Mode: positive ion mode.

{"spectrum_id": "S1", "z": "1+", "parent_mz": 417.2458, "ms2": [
  {"moz": 70.0659, "height": 100, "ion": "C4H8N+"},
  {"moz": 71.0691, "height": 27},
  {"moz": 72.0814, "height": 10, "ion": "C4H10N+"},
  {"moz": 84.0448, "height": 10, "ion": "C4H6NO+"},
  {"moz": 84.0814, "height": 92, "ion": "C5H10N+"},
  {"moz": 86.0971, "height": 24, "ion": "C5H12N+"},
  {"moz": 112.0873, "height": 39, "ion": "C5H10N3+"},
  {"moz": 113.0905, "height": 15},
  {"moz": 129.1024, "height": 82, "ion": "C6H13N2O+"},
  {"moz": 132.1019, "height": 9, "ion": "C6H14NO2+"},
  {"moz": 140.0814, "height": 10, "ion": "C6H10N3O+"},
  {"moz": 157.1082, "height": 8, "ion": "C6H13N4O+"},
  {"moz": 199.1081, "height": 8, "ion": "C9H15N2O3+"},
  {"moz": 230.0689, "height": 7},
  {"moz": 241.1297, "height": 21, "ion": "C10H17N4O3+ (loss of C7H16N2O3)"},
  {"moz": 242.1321, "height": 25},
  {"moz": 260.1964, "height": 7, "ion": "C12H26N3O3+ (loss of C5H7N3O3)"},
  {"moz": 273.0911, "height": 13},
  {"moz": 288.1380, "height": 19},
  {"moz": 304.1601, "height": 18},
  {"moz": 305.1638, "height": 30},
  {"moz": 401.2249, "height": 18}
]}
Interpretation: C17H33N6O6+; most likely C17H32N6O6 as [M+H]+. No structure assigned. Class: Polypeptides. A better scan would help confirm this. Observed at 3.1 min.

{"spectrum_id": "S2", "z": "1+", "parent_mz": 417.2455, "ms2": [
  {"moz": 70.0658, "height": 100, "ion": "C4H8N+"},
  {"moz": 71.0691, "height": 27},
  {"moz": 74.0609, "height": 8, "ion": "C3H8NO+"},
  {"moz": 84.0451, "height": 11, "ion": "C4H6NO+"},
  {"moz": 84.0814, "height": 77, "ion": "C5H10N+"},
  {"moz": 86.0972, "height": 18, "ion": "C5H12N+"},
  {"moz": 110.0718, "height": 7, "ion": "C5H8N3+"},
  {"moz": 112.0873, "height": 34, "ion": "C5H10N3+"},
  {"moz": 113.0909, "height": 10},
  {"moz": 115.0869, "height": 6, "ion": "C5H11N2O+"},
  {"moz": 129.1024, "height": 73, "ion": "C6H13N2O+"},
  {"moz": 132.1019, "height": 7, "ion": "C6H14NO2+"},
  {"moz": 135.0922, "height": 6, "ion": "C8H11N2+"},
  {"moz": 140.0818, "height": 9, "ion": "C6H10N3O+"},
  {"moz": 157.1086, "height": 9, "ion": "C6H13N4O+"},
  {"moz": 241.1298, "height": 17, "ion": "C10H17N4O3+ (loss of C7H16N2O3)"},
  {"moz": 242.1330, "height": 20},
  {"moz": 273.0886, "height": 11},
  {"moz": 288.1384, "height": 19},
  {"moz": 304.1617, "height": 18, "ion": "C11H22N5O5+ (loss of C6H11NO)"},
  {"moz": 305.1641, "height": 28},
  {"moz": 401.2213, "height": 12}
]}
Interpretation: C17H33N6O6+; most likely C17H32N6O6 as [M+H]+. No structure assigned. A better scan would help confirm this. Observed at 3.1 min.

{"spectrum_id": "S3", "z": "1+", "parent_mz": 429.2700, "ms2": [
  {"moz": 70.0658, "height": 53, "ion": "C4H8N+"},
  {"moz": 71.0691, "height": 3},
  {"moz": 72.0814, "height": 4, "ion": "C4H10N+"},
  {"moz": 84.0814, "height": 41, "ion": "C5H10N+"},
  {"moz": 86.0970, "height": 7, "ion": "C5H12N+"},
  {"moz": 110.0715, "height": 3, "ion": "C5H8N3+"},
  {"moz": 112.0763, "height": 3, "ion": "C6H10NO+"},
  {"moz": 124.0760, "height": 9, "ion": "C7H10NO+"},
  {"moz": 128.0701, "height": 4, "ion": "C6H10NO2+"},
  {"moz": 129.1026, "height": 8, "ion": "C6H13N2O+"},
  {"moz": 130.1060, "height": 4},
  {"moz": 142.0862, "height": 16, "ion": "C7H12NO2+"},
  {"moz": 152.0706, "height": 4, "ion": "C8H10NO2+"},
  {"moz": 156.1017, "height": 19, "ion": "C8H14NO2+"},
  {"moz": 170.0816, "height": 5, "ion": "C8H12NO3+"},
  {"moz": 229.1546, "height": 15, "ion": "C11H21N2O3+"},
  {"moz": 244.1654, "height": 7, "ion": "C11H22N3O3+ (loss of C9H15NO3)"},
  {"moz": 245.1677, "height": 10},
  {"moz": 268.1663, "height": 5, "ion": "C13H22N3O3+ (loss of C7H15NO3)"},
  {"moz": 314.1722, "height": 6, "ion": "C14H24N3O5+ (loss of C6H13NO)"},
  {"moz": 385.2448, "height": 5, "ion": "C18H33N4O5+ (loss of C2H4O)"},
  {"moz": 429.2715, "height": 100, "ion": "C20H37N4O6+ precursor"}
]}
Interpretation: Tentatively Valylproline, CC(C)C(N)C(=O)N1CCCC1C(=O)O or a related isomer (C10H18N2O3, [2M+H]+). This ion alone may not settle the call. Observed at 3.1 min.

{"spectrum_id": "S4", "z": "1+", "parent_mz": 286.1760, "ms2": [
  {"moz": 70.0658, "height": 100, "ion": "C4H8N+"},
  {"moz": 71.0692, "height": 15},
  {"moz": 72.0815, "height": 9, "ion": "C4H10N+"},
  {"moz": 84.0813, "height": 33, "ion": "C5H10N+"},
  {"moz": 86.0970, "height": 34, "ion": "C5H12N+"},
  {"moz": 107.0607, "height": 8, "ion": "C6H7N2+ (loss of C7H17NO4)"},
  {"moz": 112.0761, "height": 11, "ion": "C6H10NO+ (loss of C7H14N2O3)"},
  {"moz": 112.0873, "height": 8, "ion": "C5H10N3+ (loss of C8H14O4)"},
  {"moz": 116.0711, "height": 6, "ion": "C5H10NO2+ (loss of C8H14N2O2)"},
  {"moz": 120.0115, "height": 7},
  {"moz": 126.0221, "height": 9},
  {"moz": 126.0915, "height": 24, "ion": "C7H12NO+ (loss of C6H12N2O3)"},
  {"moz": 138.0220, "height": 75},
  {"moz": 158.0928, "height": 6, "ion": "C6H12N3O2+ (loss of C7H12O2)"},
  {"moz": 159.0917, "height": 14, "ion": "C10H11N2+ (loss of C3H13NO4)"},
  {"moz": 175.1075, "height": 8, "ion": "C7H15N2O3+ (loss of C6H9NO)"},
  {"moz": 175.1199, "height": 26},
  {"moz": 183.1493, "height": 9, "ion": "C10H19N2O+ (loss of C3H5NO3)"},
  {"moz": 184.0274, "height": 17},
  {"moz": 185.1545, "height": 8, "ion": "C11H21O2+ (loss of C2H3N3O2)"},
  {"moz": 230.0693, "height": 12},
  {"moz": 271.1765, "height": 11}
]}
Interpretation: C13H24N3O4+; most likely C13H23N3O4 as [M+H]+. No structure assigned. Observed at 3.1 min.
Structure candidates for C13H23N3O4 [M+H]+, most likely first: Pro-Gly-Ile, CCC(C)C(NC(=O)CNC(=O)C1CCCN1)C(=O)O 0.13; Pro-Ile-Gly, CCC(C)C(NC(=O)C1CCCN1)C(=O)NCC(=O)O 0.08; Leu-Pro-Gly, CC(C)CC(N)C(=O)N1CCCC1C(=O)NCC(=O)O 0.07; not listed 0.72

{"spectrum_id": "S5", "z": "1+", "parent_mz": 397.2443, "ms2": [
  {"moz": 70.0657, "height": 39, "ion": "C4H8N+"},
  {"moz": 72.0813, "height": 11, "ion": "C4H10N+"},
  {"moz": 84.0814, "height": 98, "ion": "C5H10N+"},
  {"moz": 85.0847, "height": 29},
  {"moz": 86.0969, "height": 10, "ion": "C5H12N+"},
  {"moz": 98.0606, "height": 11, "ion": "C5H8NO+"},
  {"moz": 110.0716, "height": 100, "ion": "C5H8N3+"},
  {"moz": 111.0751, "height": 10},
  {"moz": 112.0764, "height": 10},
  {"moz": 114.0665, "height": 20, "ion": "C4H8N3O+"},
  {"moz": 116.1074, "height": 17, "ion": "C6H14NO+"},
  {"moz": 128.1074, "height": 18, "ion": "C7H14NO+"},
  {"moz": 156.0772, "height": 9, "ion": "C6H10N3O2+"},
  {"moz": 167.1184, "height": 12, "ion": "C9H15N2O+"},
  {"moz": 178.1349, "height": 12, "ion": "C10H16N3+"},
  {"moz": 195.1132, "height": 23, "ion": "C10H15N2O2+"},
  {"moz": 241.1545, "height": 51, "ion": "C12H21N2O3+ (loss of C7H12N2O2)"},
  {"moz": 242.1579, "height": 76},
  {"moz": 243.1694, "height": 10},
  {"moz": 251.1505, "height": 20, "ion": "C12H19N4O2+ (loss of C7H14O3)"},
  {"moz": 353.1883, "height": 9},
  {"moz": 380.1935, "height": 16}
]}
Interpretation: Best ion formula, uncertain: C19H33N4O5+. This ion alone may not settle the call. Observed at 3.2 min.

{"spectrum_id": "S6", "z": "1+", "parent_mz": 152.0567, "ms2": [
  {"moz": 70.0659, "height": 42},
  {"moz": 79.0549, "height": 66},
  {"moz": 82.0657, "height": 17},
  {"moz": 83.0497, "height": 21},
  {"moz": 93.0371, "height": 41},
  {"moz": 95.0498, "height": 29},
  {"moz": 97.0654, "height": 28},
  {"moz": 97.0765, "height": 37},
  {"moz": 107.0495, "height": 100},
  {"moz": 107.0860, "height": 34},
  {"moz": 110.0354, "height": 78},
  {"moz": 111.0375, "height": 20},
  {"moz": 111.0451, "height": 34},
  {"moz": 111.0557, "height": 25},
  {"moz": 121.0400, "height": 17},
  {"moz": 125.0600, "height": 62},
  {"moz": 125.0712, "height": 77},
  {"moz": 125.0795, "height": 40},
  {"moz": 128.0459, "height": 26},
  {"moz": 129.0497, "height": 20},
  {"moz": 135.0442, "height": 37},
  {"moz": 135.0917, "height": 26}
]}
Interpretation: Best ion formula, uncertain: C5H6N5O+. Some main peaks are unassigned, so the spectrum may be mixed. Observed at 3.2 min.

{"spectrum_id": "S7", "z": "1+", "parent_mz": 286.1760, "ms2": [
  {"moz": 70.0658, "height": 38, "ion": "C4H8N+"},
  {"moz": 72.0814, "height": 15, "ion": "C4H10N+"},
  {"moz": 84.0813, "height": 11, "ion": "C5H10N+"},
  {"moz": 86.0970, "height": 100, "ion": "C5H12N+"},
  {"moz": 102.0554, "height": 3},
  {"moz": 112.0760, "height": 46, "ion": "C6H10NO+ (loss of C7H14N2O3)"},
  {"moz": 115.0868, "height": 3},
  {"moz": 116.0709, "height": 5, "ion": "C5H10NO2+ (loss of C8H14N2O2)"},
  {"moz": 120.0118, "height": 4},
  {"moz": 129.1024, "height": 6, "ion": "C6H13N2O+ (loss of C7H11NO3)"},
  {"moz": 138.0220, "height": 36},
  {"moz": 158.0925, "height": 4, "ion": "C6H12N3O2+ (loss of C7H12O2)"},
  {"moz": 159.0916, "height": 8, "ion": "C10H11N2+ (loss of C3H13NO4)"},
  {"moz": 175.1072, "height": 58, "ion": "C7H15N2O3+ (loss of C6H9NO)"},
  {"moz": 175.1193, "height": 9},
  {"moz": 181.0972, "height": 9, "ion": "C9H13N2O2+ (loss of C4H11NO2)"},
  {"moz": 184.0274, "height": 8},
  {"moz": 185.1650, "height": 15, "ion": "C10H21N2O+ (loss of C3H3NO3)"},
  {"moz": 213.1601, "height": 6, "ion": "C11H21N2O2+ (loss of C2H3NO2)"},
  {"moz": 229.1008, "height": 10},
  {"moz": 230.0690, "height": 5},
  {"moz": 271.1766, "height": 6}
]}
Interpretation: C13H24N3O4+; most likely C13H23N3O4 as [M+H]+. No structure assigned. Class: Carboxylic acids and derivatives. Observed at 3.2 min.
Structure candidates for C13H23N3O4 [M+H]+, most likely first: Gly-Ile-Pro, CCC(C)C(NC(=O)CN)C(=O)N1CCCC1C(=O)O 0.10; not listed 0.90

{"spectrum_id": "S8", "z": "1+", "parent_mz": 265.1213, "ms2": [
  {"moz": 70.0658, "height": 17, "ion": "C4H8N+ (loss of C6H13NO4S)"},
  {"moz": 72.0815, "height": 74, "ion": "C4H10N+ (loss of C6H11NO4S)"},
  {"moz": 73.0847, "height": 33},
  {"moz": 74.0243, "height": 48, "ion": "C2H4NO2+ (loss of C8H17NO2S)"},
  {"moz": 75.0271, "height": 28, "ion": "C3H7S+ (loss of C7H14N2O4)"},
  {"moz": 84.0814, "height": 30, "ion": "C5H10N+ (loss of C5H11NO4S)"},
  {"moz": 86.0969, "height": 21, "ion": "C5H12N+ (loss of C5H9NO4S)"},
  {"moz": 107.0494, "height": 17, "ion": "C7H7O+ (loss of C3H14N2O3S)"},
  {"moz": 110.0716, "height": 16},
  {"moz": 114.0664, "height": 59},
  {"moz": 130.0503, "height": 24, "ion": "C5H8NO3+ (loss of C5H13NOS)"},
  {"moz": 150.0774, "height": 65},
  {"moz": 152.0818, "height": 33},
  {"moz": 160.0967, "height": 13, "ion": "C7H14NO3+ (loss of C3H7NOS)"},
  {"moz": 166.0531, "height": 100, "ion": "C5H12NO3S+ (loss of C5H9NO)"},
  {"moz": 167.0569, "height": 82},
  {"moz": 167.0889, "height": 13},
  {"moz": 178.0724, "height": 18},
  {"moz": 202.0717, "height": 12},
  {"moz": 202.1268, "height": 45},
  {"moz": 248.1031, "height": 21},
  {"moz": 249.1227, "height": 12}
]}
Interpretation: Tentatively CC(C)C(N)C(=O)NC(CC[S+](C)[O-])C(=O)O or a related isomer (C10H20N2O4S, [M+H]+). Class: Carboxylic acids and derivatives. A better scan would help confirm this. Observed at 3.3 min.
Structure candidates for C10H20N2O4S [M+H]+, most likely first: CC(C)C(N)C(=O)NC(CC[S+](C)[O-])C(=O)O 0.59; not listed 0.41

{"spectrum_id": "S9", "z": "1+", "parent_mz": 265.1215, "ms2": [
  {"moz": 70.0657, "height": 17, "ion": "C4H8N+ (loss of C6H13NO4S)"},
  {"moz": 72.0815, "height": 74, "ion": "C4H10N+ (loss of C6H11NO4S)"},
  {"moz": 73.0848, "height": 36},
  {"moz": 74.0243, "height": 46, "ion": "C2H4NO2+ (loss of C8H17NO2S)"},
  {"moz": 75.0272, "height": 28, "ion": "C3H7S+ (loss of C7H14N2O4)"},
  {"moz": 84.0814, "height": 23, "ion": "C5H10N+ (loss of C5H11NO4S)"},
  {"moz": 86.0971, "height": 24, "ion": "C5H12N+ (loss of C5H9NO4S)"},
  {"moz": 100.0760, "height": 11, "ion": "C5H10NO+ (loss of C5H11NO3S)"},
  {"moz": 110.0716, "height": 14},
  {"moz": 114.0665, "height": 49},
  {"moz": 130.0500, "height": 27, "ion": "C5H8NO3+ (loss of C5H13NOS)"},
  {"moz": 131.0535, "height": 22, "ion": "C6H11OS+ (loss of C4H10N2O3)"},
  {"moz": 136.0624, "height": 18, "ion": "C7H8N2O+•"},
  {"moz": 150.0775, "height": 32},
  {"moz": 152.0819, "height": 21},
  {"moz": 166.0533, "height": 100, "ion": "C5H12NO3S+ (loss of C5H9NO)"},
  {"moz": 167.0569, "height": 88},
  {"moz": 178.0724, "height": 17},
  {"moz": 202.1269, "height": 41},
  {"moz": 224.0787, "height": 12},
  {"moz": 248.1040, "height": 22},
  {"moz": 249.1232, "height": 12}
]}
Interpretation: Tentatively CC(C)C(N)C(=O)NC(CC[S+](C)[O-])C(=O)O or a related isomer (C10H20N2O4S, [M+H]+). Class: Carboxylic acids and derivatives. A better scan would help confirm this. Observed at 3.3 min.
Structure candidates for C10H20N2O4S [M+H]+, most likely first: CC(C)C(N)C(=O)NC(CC[S+](C)[O-])C(=O)O 0.59; not listed 0.41

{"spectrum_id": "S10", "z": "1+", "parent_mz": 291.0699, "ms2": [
  {"moz": 70.0658, "height": 11, "ion": "C4H8N+"},
  {"moz": 72.0815, "height": 12, "ion": "C4H10N+"},
  {"moz": 84.0449, "height": 6, "ion": "C4H6NO+"},
  {"moz": 84.0812, "height": 21, "ion": "C5H10N+"},
  {"moz": 85.0287, "height": 5, "ion": "C4H5O2+"},
  {"moz": 86.0970, "height": 12},
  {"moz": 99.0558, "height": 7, "ion": "C4H7N2O+ (loss of C6H5N2NaO4)"},
  {"moz": 110.0716, "height": 13, "ion": "C5H8N3+ (loss of C5H4NNaO5)"},
  {"moz": 114.0553, "height": 4, "ion": "C5H8NO2+ (loss of C5H4N3NaO3)"},
  {"moz": 130.0499, "height": 6, "ion": "C5H8NO3+ (loss of C5H4N3NaO2)"},
  {"moz": 136.0505, "height": 4, "ion": "C6H6N3O+ (loss of C4H6NNaO4)"},
  {"moz": 142.0503, "height": 8, "ion": "C6H8NO3+ (loss of C4H4N3NaO2)"},
  {"moz": 147.0555, "height": 10, "ion": "C8H7N2O+ (loss of C2H5N2NaO4)"},
  {"moz": 156.0771, "height": 5, "ion": "C6H10N3O2+ (loss of C4H2NNaO3)"},
  {"moz": 157.0499, "height": 8, "ion": "C7H9O4+ (loss of C3H3N4NaO)"},
  {"moz": 159.0278, "height": 100, "ion": "C5H4N4NaO+ (loss of C5H8O4)"},
  {"moz": 160.0324, "height": 81},
  {"moz": 161.0822, "height": 6, "ion": "C8H9N4+ (loss of C2H3NaO5)"},
  {"moz": 183.1132, "height": 10},
  {"moz": 202.0712, "height": 5, "ion": "C8H12NO5+ (loss of C2N3Na)"},
  {"moz": 207.0885, "height": 16, "ion": "C9H11N4O2+ (loss of CHNaO3)"},
  {"moz": 264.0513, "height": 5}
]}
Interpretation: Best ion formula, uncertain: C10H12N4NaO5+. Observed at 3.4 min.
Structure candidates for C10H12N4O5 [M+Na]+, most likely first: Inosine, O=c1nc[nH]c2c1ncn2C1OC(CO)C(O)C1O 0.26; O=c1ncn(C2OC(CO)C(O)C2O)c2nc[nH]c12 0.03; not listed 0.71

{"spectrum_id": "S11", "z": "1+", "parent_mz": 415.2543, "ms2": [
  {"moz": 70.0658, "height": 36, "ion": "C4H8N+"},
  {"moz": 71.0691, "height": 2},
  {"moz": 72.0815, "height": 2, "ion": "C4H10N+"},
  {"moz": 84.0814, "height": 14, "ion": "C5H10N+"},
  {"moz": 86.0970, "height": 2, "ion": "C5H12N+"},
  {"moz": 88.0764, "height": 4, "ion": "C4H10NO+"},
  {"moz": 100.0761, "height": 19, "ion": "C5H10NO+"},
  {"moz": 126.0915, "height": 14, "ion": "C7H12NO+"},
  {"moz": 128.0706, "height": 3, "ion": "C6H10NO2+"},
  {"moz": 129.1022, "height": 3, "ion": "C6H13N2O+"},
  {"moz": 140.0708, "height": 11, "ion": "C7H10NO2+"},
  {"moz": 143.1186, "height": 2, "ion": "C7H15N2O+"},
  {"moz": 156.1017, "height": 3, "ion": "C8H14NO2+"},
  {"moz": 158.0809, "height": 4, "ion": "C7H12NO3+"},
  {"moz": 189.1234, "height": 3, "ion": "C8H17N2O3+"},
  {"moz": 215.1390, "height": 2, "ion": "C10H19N2O3+"},
  {"moz": 229.1552, "height": 1, "ion": "C11H21N2O3+ (loss of C8H14N2O3)"},
  {"moz": 244.1651, "height": 3, "ion": "C11H22N3O3+ (loss of C8H13NO3)"},
  {"moz": 245.1489, "height": 14},
  {"moz": 245.1693, "height": 1},
  {"moz": 286.1763, "height": 3, "ion": "C13H24N3O4+ (loss of C6H11NO2)"},
  {"moz": 415.2555, "height": 100, "ion": "C19H35N4O6+ precursor"}
]}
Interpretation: Best ion formula, uncertain: C19H35N4O6+. Observed at 3.5 min.

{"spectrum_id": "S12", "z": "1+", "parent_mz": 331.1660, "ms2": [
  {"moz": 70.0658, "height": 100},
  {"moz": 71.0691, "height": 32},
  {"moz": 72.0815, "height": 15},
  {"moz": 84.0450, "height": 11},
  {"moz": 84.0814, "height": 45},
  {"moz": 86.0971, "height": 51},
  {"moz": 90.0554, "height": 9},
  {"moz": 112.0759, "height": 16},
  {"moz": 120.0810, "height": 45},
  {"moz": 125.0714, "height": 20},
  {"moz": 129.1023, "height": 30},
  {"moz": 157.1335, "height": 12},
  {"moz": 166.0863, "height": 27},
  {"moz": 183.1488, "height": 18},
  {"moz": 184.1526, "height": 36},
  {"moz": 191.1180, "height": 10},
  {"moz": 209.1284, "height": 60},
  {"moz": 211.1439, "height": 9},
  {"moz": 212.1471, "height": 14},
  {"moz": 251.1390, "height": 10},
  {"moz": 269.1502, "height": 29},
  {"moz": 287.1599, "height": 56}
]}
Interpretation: Low-mass fragments fit 157.1335 C8H17N2O+, 129.1023 C6H13N2O+, 125.0714 C6H9N2O+, 120.0810 C8H10N+, 112.0759 C6H10NO+, 90.0554 C3H8NO2+, 86.0971 C5H12N+, 84.0814 C5H10N+, 84.0450 C4H6NO+, 72.0815 C4H10N+, 70.0658 C4H8N+. Commonly read as 120.0810 (phenylalanine immonium), 86.0971 (leucine or isoleucine immonium), 84.0814 (lysine or pipecolate immonium), though other structures fit. No confident formula. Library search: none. Observed at 3.7 min.

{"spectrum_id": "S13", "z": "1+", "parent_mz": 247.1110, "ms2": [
  {"moz": 70.0658, "height": 3},
  {"moz": 72.0815, "height": 9, "ion": "C4H10N+ (loss of C6H9NO3S)"},
  {"moz": 74.0607, "height": 6, "ion": "C3H8NO+ (loss of C7H11NO2S)"},
  {"moz": 76.0023, "height": 1},
  {"moz": 84.0449, "height": 3},
  {"moz": 102.0556, "height": 2},
  {"moz": 104.0533, "height": 100, "ion": "C4H10NS+ (loss of C6H9NO3)"},
  {"moz": 111.0557, "height": 21, "ion": "C5H7N2O+ (loss of C5H12O2S)"},
  {"moz": 118.0866, "height": 5, "ion": "C5H12NO2+ (loss of C5H7NOS)"},
  {"moz": 127.0869, "height": 2},
  {"moz": 139.0508, "height": 1},
  {"moz": 141.0658, "height": 5, "ion": "C6H9N2O2+ (loss of C4H10OS)"},
  {"moz": 147.0750, "height": 5},
  {"moz": 155.1179, "height": 3},
  {"moz": 158.0997, "height": 4, "ion": "C8H16NS+ (loss of C2H3NO3)"},
  {"moz": 167.0816, "height": 19, "ion": "C8H11N2O2+ (loss of C2H8OS)"},
  {"moz": 175.0696, "height": 6},
  {"moz": 184.0975, "height": 1},
  {"moz": 185.0921, "height": 28, "ion": "C8H13N2O3+ (loss of C2H6S)"},
  {"moz": 201.1236, "height": 12, "ion": "C9H17N2O3+ (loss of CH2S)"},
  {"moz": 203.1209, "height": 5, "ion": "C9H19N2OS+ (loss of CO2)"},
  {"moz": 221.0774, "height": 1}
]}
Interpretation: C10H19N2O3S+; most likely C10H18N2O3S as [M+H]+. No structure assigned. Observed at 3.9 min.

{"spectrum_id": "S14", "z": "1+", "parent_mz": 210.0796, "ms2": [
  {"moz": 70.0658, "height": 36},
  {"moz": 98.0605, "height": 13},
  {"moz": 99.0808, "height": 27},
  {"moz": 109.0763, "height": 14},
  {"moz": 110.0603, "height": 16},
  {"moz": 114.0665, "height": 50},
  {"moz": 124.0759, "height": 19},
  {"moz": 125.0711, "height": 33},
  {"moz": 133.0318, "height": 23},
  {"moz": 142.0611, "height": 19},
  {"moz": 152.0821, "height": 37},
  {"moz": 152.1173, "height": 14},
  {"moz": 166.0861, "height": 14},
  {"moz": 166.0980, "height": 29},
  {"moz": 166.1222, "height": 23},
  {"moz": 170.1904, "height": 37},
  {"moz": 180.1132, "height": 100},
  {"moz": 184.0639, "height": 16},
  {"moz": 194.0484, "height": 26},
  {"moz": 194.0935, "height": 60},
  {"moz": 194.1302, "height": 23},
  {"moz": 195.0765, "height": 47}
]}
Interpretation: Best ion formula, uncertain: C7H16NO4S+. A better scan would help confirm this. Some main peaks are unassigned, so the spectrum may be mixed. Observed at 4.0 min.

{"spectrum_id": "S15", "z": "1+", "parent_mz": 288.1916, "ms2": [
  {"moz": 70.0659, "height": 17, "ion": "C4H8N+"},
  {"moz": 80.0501, "height": 23, "ion": "C5H6N+"},
  {"moz": 84.0813, "height": 43, "ion": "C5H10N+"},
  {"moz": 85.0845, "height": 15},
  {"moz": 86.0971, "height": 10, "ion": "C5H12N+"},
  {"moz": 95.0608, "height": 31, "ion": "C5H7N2+ (loss of C8H19NO4)"},
  {"moz": 106.0656, "height": 16, "ion": "C7H8N+ (loss of C6H18N2O4)"},
  {"moz": 110.0715, "height": 17, "ion": "C5H8N3+ (loss of C8H18O4)"},
  {"moz": 112.0761, "height": 19, "ion": "C6H10NO+ (loss of C7H16N2O3)"},
  {"moz": 122.0714, "height": 26, "ion": "C6H8N3+ (loss of C7H18O4)"},
  {"moz": 124.0870, "height": 10, "ion": "C6H10N3+ (loss of C7H16O4)"},
  {"moz": 126.0917, "height": 13, "ion": "C7H12NO+ (loss of C6H14N2O3)"},
  {"moz": 129.1022, "height": 13, "ion": "C6H13N2O+ (loss of C7H13NO3)"},
  {"moz": 130.0864, "height": 13, "ion": "C6H12NO2+ (loss of C7H14N2O2)"},
  {"moz": 131.0898, "height": 12},
  {"moz": 134.0604, "height": 17, "ion": "C8H8NO+ (loss of C5H18N2O3)"},
  {"moz": 147.1131, "height": 10, "ion": "C6H15N2O2+ (loss of C7H11NO2)"},
  {"moz": 149.0710, "height": 100, "ion": "C8H9N2O+ (loss of C5H17NO3)"},
  {"moz": 151.0500, "height": 10, "ion": "C7H7N2O2+ (loss of C6H19NO2)"},
  {"moz": 227.1293, "height": 15},
  {"moz": 243.1239, "height": 64},
  {"moz": 271.1189, "height": 21}
]}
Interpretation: C13H26N3O4+; most likely C13H25N3O4 as [M+H]+. No structure assigned. A better scan would help confirm this. Observed at 4.0 min.

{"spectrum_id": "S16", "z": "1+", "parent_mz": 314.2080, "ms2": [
  {"moz": 70.0659, "height": 37, "ion": "C4H8N+"},
  {"moz": 72.0816, "height": 6, "ion": "C4H10N+"},
  {"moz": 84.0813, "height": 17, "ion": "C5H10N+"},
  {"moz": 86.0969, "height": 5, "ion": "C5H12N+"},
  {"moz": 100.0761, "height": 8, "ion": "C5H10NO+"},
  {"moz": 114.0666, "height": 12, "ion": "C4H8N3O+"},
  {"moz": 122.0716, "height": 5, "ion": "C6H8N3+ (loss of C9H20O4)"},
  {"moz": 128.0708, "height": 43, "ion": "C6H10NO2+ (loss of C9H18N2O2)"},
  {"moz": 129.1024, "height": 8, "ion": "C6H13N2O+ (loss of C9H15NO3)"},
  {"moz": 136.0620, "height": 6},
  {"moz": 137.1073, "height": 10, "ion": "C8H13N2+ (loss of C7H15NO4)"},
  {"moz": 140.0707, "height": 11, "ion": "C7H10NO2+ (loss of C8H18N2O2)"},
  {"moz": 149.1073, "height": 7, "ion": "C9H13N2+ (loss of C6H15NO4)"},
  {"moz": 150.1153, "height": 4, "ion": "C9H14N2+•"},
  {"moz": 154.0736, "height": 10, "ion": "C7H10N2O2+•"},
  {"moz": 166.1339, "height": 5, "ion": "C9H16N3+ (loss of C6H12O4)"},
  {"moz": 209.1285, "height": 11, "ion": "C11H17N2O2+ (loss of C4H11NO2)"},
  {"moz": 215.1395, "height": 6, "ion": "C10H19N2O3+ (loss of C5H9NO)"},
  {"moz": 232.1077, "height": 9},
  {"moz": 255.1338, "height": 37, "ion": "C12H19N2O4+ (loss of C3H9N)"},
  {"moz": 282.1443, "height": 8},
  {"moz": 314.2095, "height": 100, "ion": "C15H28N3O4+ precursor"}
]}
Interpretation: C15H28N3O4+; most likely C15H28N3O4 as [M]+. No structure assigned. Observed at 4.1 min.
Structure candidates for C15H28N3O4 [M]+, most likely first: CC(C)C(NC(=O)C1CCCN1C(=O)C[N+](C)(C)C)C(=O)O (in silico) 0.12; not listed 0.88

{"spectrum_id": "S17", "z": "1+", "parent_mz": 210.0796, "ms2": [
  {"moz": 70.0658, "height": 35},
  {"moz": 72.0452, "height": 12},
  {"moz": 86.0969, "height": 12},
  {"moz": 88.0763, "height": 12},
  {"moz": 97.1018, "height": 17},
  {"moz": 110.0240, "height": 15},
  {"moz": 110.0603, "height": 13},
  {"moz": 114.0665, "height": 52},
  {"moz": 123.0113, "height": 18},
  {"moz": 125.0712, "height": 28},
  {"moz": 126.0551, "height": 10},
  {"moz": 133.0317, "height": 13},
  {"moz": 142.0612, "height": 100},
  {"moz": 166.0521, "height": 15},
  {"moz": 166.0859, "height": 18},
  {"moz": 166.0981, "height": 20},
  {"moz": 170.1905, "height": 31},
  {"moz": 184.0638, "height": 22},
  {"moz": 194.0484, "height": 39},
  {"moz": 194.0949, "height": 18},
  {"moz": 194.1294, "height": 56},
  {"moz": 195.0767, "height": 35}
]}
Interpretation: Best ion formula, uncertain: C7H16NO4S+. Observed at 4.4 min.

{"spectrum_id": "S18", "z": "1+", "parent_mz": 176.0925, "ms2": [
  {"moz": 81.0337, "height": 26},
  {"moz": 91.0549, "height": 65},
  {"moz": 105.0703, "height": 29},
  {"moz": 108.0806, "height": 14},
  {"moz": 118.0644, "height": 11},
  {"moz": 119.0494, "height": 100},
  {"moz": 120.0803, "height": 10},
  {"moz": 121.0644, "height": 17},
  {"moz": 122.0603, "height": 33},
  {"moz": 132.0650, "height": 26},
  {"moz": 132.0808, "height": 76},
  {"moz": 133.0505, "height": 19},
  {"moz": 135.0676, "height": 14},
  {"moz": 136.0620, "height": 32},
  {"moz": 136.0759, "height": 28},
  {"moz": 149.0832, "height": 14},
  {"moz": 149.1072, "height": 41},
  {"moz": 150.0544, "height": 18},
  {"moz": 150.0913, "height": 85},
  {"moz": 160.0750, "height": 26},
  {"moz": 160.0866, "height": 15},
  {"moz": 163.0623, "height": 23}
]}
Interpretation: C7H14NO4+; most likely C7H13NO4 as [M+H]+. No structure assigned. Some main peaks are unassigned, so the spectrum may be mixed. Observed at 4.4 min.

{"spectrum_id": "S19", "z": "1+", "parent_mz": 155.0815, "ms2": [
  {"moz": 70.0659, "height": 11, "ion": "C4H8N+ (loss of C3H3NO2)"},
  {"moz": 72.0815, "height": 15, "ion": "C4H10N+ (loss of C3HNO2)"},
  {"moz": 79.0218, "height": 3},
  {"moz": 83.0498, "height": 8, "ion": "C5H7O+ (loss of C2H4N2O)"},
  {"moz": 83.0610, "height": 4, "ion": "C4H7N2+ (loss of C3H4O2)"},
  {"moz": 84.0814, "height": 7, "ion": "C5H10N+ (loss of C2HNO2)"},
  {"moz": 86.0606, "height": 2},
  {"moz": 86.0970, "height": 10},
  {"moz": 87.1003, "height": 10},
  {"moz": 97.0289, "height": 3},
  {"moz": 97.0653, "height": 2},
  {"moz": 100.0761, "height": 4},
  {"moz": 111.0082, "height": 2},
  {"moz": 111.0195, "height": 5, "ion": "C4H3N2O2+ (loss of C3H8)"},
  {"moz": 111.0556, "height": 100, "ion": "C5H7N2O+ (loss of C2H4O)"},
  {"moz": 112.0762, "height": 5, "ion": "C6H10NO+ (loss of HNCO)"},
  {"moz": 115.0867, "height": 6},
  {"moz": 116.0709, "height": 2},
  {"moz": 129.1026, "height": 6},
  {"moz": 129.1217, "height": 2},
  {"moz": 139.0391, "height": 6},
  {"moz": 139.0503, "height": 3}
]}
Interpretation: C7H11N2O2+; most likely C7H10N2O2 as [M+H]+. No structure assigned. Observed at 4.9 min.
Structure candidates for C7H10N2O2 [M+H]+, most likely first: 2-(3-methylpyrazin-2-yl)oxyethanol, Cc1nccnc1OCCO 0.17; Cc1cncc(OCCO)n1 (in silico) 0.05; 2-(2-methylpyrimidin-5-yl)oxyethanol, Cc1ncc(OCCO)cn1 0.04; not listed 0.74

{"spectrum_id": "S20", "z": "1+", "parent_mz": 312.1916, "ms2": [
  {"moz": 70.0658, "height": 100, "ion": "C4H8N+"},
  {"moz": 71.0691, "height": 27},
  {"moz": 72.0815, "height": 9, "ion": "C4H10N+"},
  {"moz": 84.0449, "height": 7, "ion": "C4H6NO+"},
  {"moz": 84.0813, "height": 21, "ion": "C5H10N+"},
  {"moz": 84.9603, "height": 7},
  {"moz": 86.0969, "height": 19, "ion": "C5H12N+"},
  {"moz": 91.0545, "height": 4, "ion": "C7H7+"},
  {"moz": 95.0608, "height": 6, "ion": "C5H7N2+"},
  {"moz": 98.0608, "height": 8, "ion": "C5H8NO+"},
  {"moz": 110.0716, "height": 13, "ion": "C5H8N3+"},
  {"moz": 114.0663, "height": 7, "ion": "C4H8N3O+ (loss of C11H18O3)"},
  {"moz": 115.0872, "height": 6, "ion": "C5H11N2O+ (loss of C10H15NO3)"},
  {"moz": 124.0875, "height": 4, "ion": "C6H10N3+ (loss of C9H16O4)"},
  {"moz": 129.1027, "height": 7, "ion": "C6H13N2O+ (loss of C9H13NO3)"},
  {"moz": 137.0459, "height": 19},
  {"moz": 152.0820, "height": 4, "ion": "C7H10N3O+ (loss of C8H16O3)"},
  {"moz": 185.0927, "height": 5, "ion": "C8H13N2O3+ (loss of C7H13NO)"},
  {"moz": 215.1388, "height": 27, "ion": "C10H19N2O3+ (loss of C5H7NO)"},
  {"moz": 216.1424, "height": 42},
  {"moz": 227.1030, "height": 10, "ion": "C10H15N2O4+ (loss of C5H11N)"},
  {"moz": 249.0899, "height": 4}
]}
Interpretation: Best ion formula, uncertain: C15H26N3O4+. Observed at 5.1 min.

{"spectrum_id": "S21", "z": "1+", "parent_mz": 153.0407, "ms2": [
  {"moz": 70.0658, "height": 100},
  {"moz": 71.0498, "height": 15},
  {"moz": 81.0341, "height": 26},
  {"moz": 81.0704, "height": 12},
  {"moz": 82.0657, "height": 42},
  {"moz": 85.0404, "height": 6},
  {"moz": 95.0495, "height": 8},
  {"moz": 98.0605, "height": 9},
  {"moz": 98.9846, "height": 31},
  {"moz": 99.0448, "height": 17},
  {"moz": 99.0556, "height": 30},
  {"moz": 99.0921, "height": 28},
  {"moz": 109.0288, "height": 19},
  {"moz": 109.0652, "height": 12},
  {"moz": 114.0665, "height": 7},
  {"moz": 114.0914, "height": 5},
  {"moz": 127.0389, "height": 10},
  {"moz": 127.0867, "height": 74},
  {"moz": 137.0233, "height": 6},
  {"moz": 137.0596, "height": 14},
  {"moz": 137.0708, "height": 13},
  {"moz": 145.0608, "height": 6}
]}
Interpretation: Best ion formula, uncertain: C5H5N4O2+. Some main peaks are unassigned, so the spectrum may be mixed. Observed at 5.2 min.

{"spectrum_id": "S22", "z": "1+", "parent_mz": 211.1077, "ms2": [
  {"moz": 70.0658, "height": 43, "ion": "C4H8N+ (loss of C6H7NO3)"},
  {"moz": 84.0450, "height": 1},
  {"moz": 86.0606, "height": 11, "ion": "C4H8NO+ (loss of C6H7NO2)"},
  {"moz": 86.0969, "height": 2, "ion": "C5H12N+ (loss of C5H3NO3)"},
  {"moz": 98.0605, "height": 6, "ion": "C5H8NO+ (loss of C5H7NO2)"},
  {"moz": 114.0552, "height": 18, "ion": "C5H8NO2+ (loss of C5H7NO)"},
  {"moz": 165.1136, "height": 1},
  {"moz": 167.1179, "height": 1},
  {"moz": 183.1490, "height": 1},
  {"moz": 211.1076, "height": 100, "ion": "C10H15N2O3+ precursor"}
]}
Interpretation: Tentatively Cyclic-Pro-hyp, O=C1C2CC(O)CN2C(=O)C2CCCN12 or a related isomer (C10H14N2O3, [M+H]+). Observed at 5.2 min.
Structure candidates for C10H14N2O3 [M+H]+, most likely first: Cyclic-Pro-hyp, O=C1C2CC(O)CN2C(=O)C2CCCN12 0.59; not listed 0.41

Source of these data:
Acquired on: Q Exactive
Run details: extract: methanol; run type: medium control; medium: SY
Title: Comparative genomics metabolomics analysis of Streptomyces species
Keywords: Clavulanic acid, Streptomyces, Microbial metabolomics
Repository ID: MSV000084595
